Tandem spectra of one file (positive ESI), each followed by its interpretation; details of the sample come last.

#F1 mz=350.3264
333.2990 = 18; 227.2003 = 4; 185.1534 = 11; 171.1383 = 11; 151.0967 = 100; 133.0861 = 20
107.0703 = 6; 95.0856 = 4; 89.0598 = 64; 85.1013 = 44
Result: Fragment formulas: 185.1534 C11H21O2+, 171.1383 C10H19O2+, 151.0967 C6H15O4+, 85.1013 C6H13+. Tentatively 2-[2-(2-tridecoxyethoxy)ethoxy]ethanol, CCCCCCCCCCCCCOCCOCCOCCO or a related isomer (C19H40O4, [M+NH4]+). Class: Organooxygen compounds. Confidence 0.56.
Chance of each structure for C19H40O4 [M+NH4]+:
2-[2-(2-tridecoxyethoxy)ethoxy]ethanol, CCCCCCCCCCCCCOCCOCCOCCO (0.56)
other (0.44)

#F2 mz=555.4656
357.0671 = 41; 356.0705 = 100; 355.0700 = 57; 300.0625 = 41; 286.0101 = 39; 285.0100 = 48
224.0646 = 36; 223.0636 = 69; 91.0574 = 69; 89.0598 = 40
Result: Best ion formula, uncertain: C29H64NO8+. What was isolated is the M+1 isotope of that ion.

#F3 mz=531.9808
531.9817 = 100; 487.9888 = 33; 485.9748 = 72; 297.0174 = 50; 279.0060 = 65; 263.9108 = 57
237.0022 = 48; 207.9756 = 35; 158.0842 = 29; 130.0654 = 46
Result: Low-mass fragments fit 130.0654 C9H8N+. Possible markers: 130.0654 (indole methylene).

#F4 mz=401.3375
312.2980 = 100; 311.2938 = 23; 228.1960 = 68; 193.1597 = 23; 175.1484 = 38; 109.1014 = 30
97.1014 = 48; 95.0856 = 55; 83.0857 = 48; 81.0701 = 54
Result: Low-mass fragments fit 109.1014 C8H13+, 97.1014 C7H13+, 95.0856 C7H11+, 83.0857 C6H11+, 81.0701 C6H9+.

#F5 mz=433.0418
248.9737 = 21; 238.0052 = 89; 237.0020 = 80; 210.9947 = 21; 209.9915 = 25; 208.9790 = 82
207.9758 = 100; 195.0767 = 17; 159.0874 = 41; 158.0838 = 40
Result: Unassigned.

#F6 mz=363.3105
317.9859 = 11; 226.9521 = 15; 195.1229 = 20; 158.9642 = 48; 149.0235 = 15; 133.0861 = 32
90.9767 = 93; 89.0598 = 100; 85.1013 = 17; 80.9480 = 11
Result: Fragments: 195.1229 C8H19O5+, 85.1013 C6H13+. Tentatively 3,6,9,12-Tetraoxatetracosan-1-ol, CCCCCCCCCCCCOCCOCCOCCOCCO or a related isomer (C20H42O5, [M+H]+).

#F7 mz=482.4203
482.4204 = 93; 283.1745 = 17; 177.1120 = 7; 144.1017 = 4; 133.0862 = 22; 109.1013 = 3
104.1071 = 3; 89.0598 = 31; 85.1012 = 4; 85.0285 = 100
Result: Best ion formula, uncertain: C29H56NO4+. Confidence 0.65.

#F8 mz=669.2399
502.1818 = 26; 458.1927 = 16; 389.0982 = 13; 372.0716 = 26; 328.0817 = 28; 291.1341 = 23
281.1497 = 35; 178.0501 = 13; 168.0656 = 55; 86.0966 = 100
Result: Formula candidates: C32H37N4O12+ (score 0.14, explains 100%). Low-mass fragments fit 168.0656 C8H10NO3+, 86.0966 C5H12N+. Possible markers: 86.0966 (leucine or isoleucine immonium).

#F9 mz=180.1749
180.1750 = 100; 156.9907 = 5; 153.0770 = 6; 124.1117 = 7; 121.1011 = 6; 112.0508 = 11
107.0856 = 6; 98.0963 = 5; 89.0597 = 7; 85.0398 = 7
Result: Assigned ions: 124.1117 C8H14N+, 121.1011 C9H13+, 107.0856 C8H11+, 98.0963 C6H12N+. C12H22N+; most likely C12H21N as [M+H]+. No structure assigned.

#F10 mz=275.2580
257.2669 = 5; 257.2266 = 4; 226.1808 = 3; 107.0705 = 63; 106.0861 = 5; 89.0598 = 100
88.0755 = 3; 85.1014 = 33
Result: Peaks explained: 107.0705 C4H11O3+, 85.1014 C6H13+. Likely 2-(2-dodecoxyethoxy)ethanol, CCCCCCCCCCCCOCCOCCO or a close isomer (C16H34O3, [M+H]+). Class: Organooxygen compounds. Confidence 0.75.
Chance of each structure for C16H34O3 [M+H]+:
2-(2-dodecoxyethoxy)ethanol, CCCCCCCCCCCCOCCOCCO (0.75)
other (0.25)

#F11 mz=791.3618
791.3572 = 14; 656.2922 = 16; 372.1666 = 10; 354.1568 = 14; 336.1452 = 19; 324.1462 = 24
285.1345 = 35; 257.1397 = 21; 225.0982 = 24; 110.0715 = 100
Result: Low-mass fragments fit 110.0715 C5H8N3+. Possible markers: 110.0715 (histidine immonium).

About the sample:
Mass spectrometer: Q Exactive
Preparation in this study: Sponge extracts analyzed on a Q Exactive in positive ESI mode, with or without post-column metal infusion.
This injection: method: positive mode, no metal infusion; material: sponge extract
Dataset: 06102022 QE pos-mode
MassIVE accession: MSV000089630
